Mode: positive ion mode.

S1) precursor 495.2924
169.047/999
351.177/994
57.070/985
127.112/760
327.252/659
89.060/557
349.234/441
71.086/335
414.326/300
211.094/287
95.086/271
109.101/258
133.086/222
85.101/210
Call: Neutral losses: C6H10O4 to 349.234. Low-mass fragments fit 133.086 C6H13O3+, 127.112 C8H15O+, 109.101 C8H13+, 95.086 C7H11+, 89.060 C4H9O2+, 85.101 C6H13+, 71.086 C5H11+, 57.070 C4H9+. Commonly read as 133.086 (polyethylene glycol unit), 89.060 (polyethylene glycol unit), though other structures fit. Ranked ion formulas (unconfirmed): C25H44NaO8+ (score 0.30, explains 95%). RT = 475 s

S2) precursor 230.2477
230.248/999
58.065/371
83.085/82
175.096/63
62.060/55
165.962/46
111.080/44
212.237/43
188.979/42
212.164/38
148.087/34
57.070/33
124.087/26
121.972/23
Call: Ion C14H32NO+, likely [M+H]+ of C14H31NO; structure open. RT = 472 s.
Annotated peaks: 57.070 = C4H9+; 58.065 = C3H8N+; 62.060 = C2H8NO+; 83.085 = C6H11+; 212.237 = C14H30N+ (loss of H2O); 230.248 = C14H32NO+ precursor

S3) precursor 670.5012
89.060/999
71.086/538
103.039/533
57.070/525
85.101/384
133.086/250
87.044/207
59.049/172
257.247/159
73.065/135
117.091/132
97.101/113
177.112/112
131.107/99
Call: Low-mass fragments fit 133.086 C6H13O3+, 131.107 C7H15O2+, 117.091 C6H13O2+, 103.039 C4H7O3+, 97.101 C7H13+, 89.060 C4H9O2+, 87.044 C4H7O2+, 85.101 C6H13+, 73.065 C4H9O+, 71.086 C5H11+, 59.049 C3H7O+, 57.070 C4H9+. Commonly read as 133.086 (polyethylene glycol unit), 89.060 (polyethylene glycol unit), though other structures fit. Ranked ion formulas (unconfirmed): C34H73NO9P+ (score 0.22, explains 100%). RT = 518 s

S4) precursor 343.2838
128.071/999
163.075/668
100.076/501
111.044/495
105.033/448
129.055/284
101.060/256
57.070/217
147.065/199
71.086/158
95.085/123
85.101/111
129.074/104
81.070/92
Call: Ion formula probably C20H39O4+. The call may need more than this one scan. RT = 480 s.
Annotated peaks: 57.070 = C4H9+; 71.086 = C5H11+; 81.070 = C6H9+; 85.101 = C6H13+; 95.085 = C7H11+; 101.060 = C5H9O2+; 105.033 = C7H5O+; 111.044 = C6H7O2+; 129.055 = C6H9O3+; 147.065 = C6H11O4+

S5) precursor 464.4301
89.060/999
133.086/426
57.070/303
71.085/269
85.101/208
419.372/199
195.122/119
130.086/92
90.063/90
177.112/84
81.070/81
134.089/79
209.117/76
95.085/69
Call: [M+NH4]+ of C26H54O5; a weak lead is 2-[2-[2-(2-octadecoxyethoxy)ethoxy]ethoxy]ethanol, CCCCCCCCCCCCCCCCCCOCCOCCOCCOCCO or something close to it. RT = 530 s.
Chance of each structure for C26H54O5 [M+NH4]+: 2-[2-[2-(2-octadecoxyethoxy)ethoxy]ethoxy]ethanol, CCCCCCCCCCCCCCCCCCOCCOCCOCCOCCO 0.27; none of these 0.73
Annotated peaks: 57.070 = C4H9+; 71.085 = C5H11+; 81.070 = C6H9+; 85.101 = C6H13+; 95.085 = C7H11+; 195.122 = C8H19O5+; 419.372 = C24H51O5+ (loss of C2H7N)

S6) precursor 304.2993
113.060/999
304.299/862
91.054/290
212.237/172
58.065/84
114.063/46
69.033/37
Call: Composition C21H38N+; not identified further. RT = 540 s

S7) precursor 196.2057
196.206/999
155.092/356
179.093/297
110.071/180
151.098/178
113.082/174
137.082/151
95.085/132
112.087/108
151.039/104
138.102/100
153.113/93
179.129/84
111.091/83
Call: Ion formula probably C13H26N+. The call may need more than this one scan. Much of the strong signal is not assigned to this ion. RT = 592 s

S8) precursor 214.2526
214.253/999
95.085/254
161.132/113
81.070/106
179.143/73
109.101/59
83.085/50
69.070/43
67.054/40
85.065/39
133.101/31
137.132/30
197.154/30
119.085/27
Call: Ion formula probably C14H32N+. RT = 542 s

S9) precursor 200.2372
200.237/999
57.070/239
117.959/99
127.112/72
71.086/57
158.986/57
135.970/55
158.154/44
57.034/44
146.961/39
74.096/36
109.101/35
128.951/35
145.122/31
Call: Composition C13H30N+; not identified further. Possibly formed in the source. RT = 464 s

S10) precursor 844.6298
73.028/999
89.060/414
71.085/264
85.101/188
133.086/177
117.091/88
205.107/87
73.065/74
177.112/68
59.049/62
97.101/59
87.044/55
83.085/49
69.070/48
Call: Low-mass fragments fit 133.086 C6H13O3+, 117.091 C6H13O2+, 97.101 C7H13+, 89.060 C4H9O2+, 87.044 C4H7O2+, 85.101 C6H13+, 73.065 C4H9O+, 73.028 C3H5O2+, 71.085 C5H11+, 59.049 C3H7O+. Commonly read as 133.086 (polyethylene glycol unit), 89.060 (polyethylene glycol unit), though other structures fit. RT = 572 s

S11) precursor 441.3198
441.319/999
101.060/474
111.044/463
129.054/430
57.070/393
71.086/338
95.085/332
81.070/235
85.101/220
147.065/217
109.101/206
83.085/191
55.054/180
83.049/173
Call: Ion formula probably C25H45O6+. RT = 499 s.
Annotated peaks: 55.054 = C4H7+; 57.070 = C4H9+; 71.086 = C5H11+; 81.070 = C6H9+; 83.049 = C5H7O+; 83.085 = C6H11+; 85.101 = C6H13+; 95.085 = C7H11+; 101.060 = C5H9O2+; 109.101 = C8H13+; 111.044 = C6H7O2+; 129.054 = C6H9O3+; 147.065 = C6H11O4+; 441.319 = C25H45O6+ precursor

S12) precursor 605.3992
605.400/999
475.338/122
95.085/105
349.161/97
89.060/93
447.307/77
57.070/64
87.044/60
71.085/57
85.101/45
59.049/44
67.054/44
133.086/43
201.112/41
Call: Ion formula probably C33H58NaO8+. RT = 562 s.
Annotated peaks: 57.070 = C4H9+; 59.049 = C3H7O+; 67.054 = C5H7+; 71.085 = C5H11+; 85.101 = C6H13+; 87.044 = C4H7O2+; 95.085 = C7H11+; 201.112 = C10H17O4+; 349.161 = C17H26NaO6+; 447.307 = C25H44NaO5+; 475.338 = C27H48NaO5+; 605.400 = C33H58NaO8+ precursor

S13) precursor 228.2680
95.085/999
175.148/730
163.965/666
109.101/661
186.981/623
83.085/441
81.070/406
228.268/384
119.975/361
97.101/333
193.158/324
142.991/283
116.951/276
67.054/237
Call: Ion formula probably C15H34N+. The call may need more than this one scan. Much of the strong signal is not assigned to this ion. RT = 559 s

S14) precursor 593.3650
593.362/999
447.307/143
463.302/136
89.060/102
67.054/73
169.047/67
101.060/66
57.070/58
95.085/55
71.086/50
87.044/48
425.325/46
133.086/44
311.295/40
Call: Neutral losses: C6H10O4 to 447.307. Low-mass fragments fit 133.086 C6H13O3+, 101.060 C5H9O2+, 95.085 C7H11+, 89.060 C4H9O2+, 87.044 C4H7O2+, 71.086 C5H11+, 67.054 C5H7+, 57.070 C4H9+. Commonly read as 133.086 (polyethylene glycol unit), 89.060 (polyethylene glycol unit), though other structures fit. RT = 519 s

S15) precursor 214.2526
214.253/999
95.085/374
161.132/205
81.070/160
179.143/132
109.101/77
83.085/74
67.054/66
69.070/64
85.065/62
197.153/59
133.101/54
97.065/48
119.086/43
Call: Ion formula probably C14H32N+. RT = 592 s

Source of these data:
Source given for the study: built environment
Acquired on: Q Exactive
Preparation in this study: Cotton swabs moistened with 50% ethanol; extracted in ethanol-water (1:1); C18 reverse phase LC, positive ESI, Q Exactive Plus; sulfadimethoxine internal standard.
Sample metadata: material: metal surface swab; surface location: door_handle_lab; method: C18 positive ESI Q Exactive Plus; extract: 50% ethanol; setting: research building
Data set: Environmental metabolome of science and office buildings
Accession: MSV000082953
